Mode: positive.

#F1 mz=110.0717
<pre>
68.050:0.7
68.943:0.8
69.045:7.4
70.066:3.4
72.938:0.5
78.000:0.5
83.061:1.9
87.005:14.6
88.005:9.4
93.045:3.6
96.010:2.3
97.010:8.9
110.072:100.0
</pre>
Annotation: Ion formula C5H8N3+; adduct and structure open. A better scan would help confirm this. tR 11.8 min.

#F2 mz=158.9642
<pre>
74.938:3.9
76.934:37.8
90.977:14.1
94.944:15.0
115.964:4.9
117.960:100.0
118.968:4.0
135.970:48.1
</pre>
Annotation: Reads as inorganic or metal-containing ion. Estimated probability 0.80. tR 11.8 min.

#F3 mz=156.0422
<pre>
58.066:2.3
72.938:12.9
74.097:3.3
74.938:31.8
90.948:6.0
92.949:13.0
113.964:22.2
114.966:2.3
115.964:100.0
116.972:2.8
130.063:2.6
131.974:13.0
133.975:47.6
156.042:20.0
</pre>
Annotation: Reads as inorganic or metal-containing ion. Estimated probability 0.80. tR 11.8 min.

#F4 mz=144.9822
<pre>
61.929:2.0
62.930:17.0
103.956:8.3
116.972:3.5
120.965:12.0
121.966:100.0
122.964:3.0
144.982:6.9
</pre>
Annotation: Reads as inorganic or metal-containing ion. Estimated probability 0.80. tR 11.9 min.

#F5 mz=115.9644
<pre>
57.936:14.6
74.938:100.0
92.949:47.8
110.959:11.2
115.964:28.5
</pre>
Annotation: Reads as inorganic or metal-containing ion. Estimated probability 0.80. tR 11.9 min.

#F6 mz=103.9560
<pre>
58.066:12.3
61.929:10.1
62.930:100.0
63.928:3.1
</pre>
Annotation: Reads as inorganic or metal-containing ion. Estimated probability 0.80. tR 11.9 min.

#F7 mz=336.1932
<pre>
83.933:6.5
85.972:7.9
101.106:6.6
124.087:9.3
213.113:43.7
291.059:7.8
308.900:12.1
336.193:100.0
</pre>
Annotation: C18H22N7+; most likely C18H21N7 as [M+H]+. No structure assigned. A better scan would help confirm this. Estimated probability 0.72. tR 11.9 min.
Assigned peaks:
- m/z 336.193 precursor
- m/z 213.113 C12H13N4+
- m/z 124.087 C6H10N3+

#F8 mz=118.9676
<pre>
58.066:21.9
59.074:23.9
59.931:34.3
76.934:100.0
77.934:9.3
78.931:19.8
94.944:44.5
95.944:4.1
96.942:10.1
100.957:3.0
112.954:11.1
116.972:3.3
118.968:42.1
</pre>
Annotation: Reads as inorganic or metal-containing ion. Estimated probability 0.80. tR 11.9 min.

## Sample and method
Acquired on: Q Exactive
Run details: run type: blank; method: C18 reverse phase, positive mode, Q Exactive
Project: ONR Primary - Stool and Plasma
Keywords: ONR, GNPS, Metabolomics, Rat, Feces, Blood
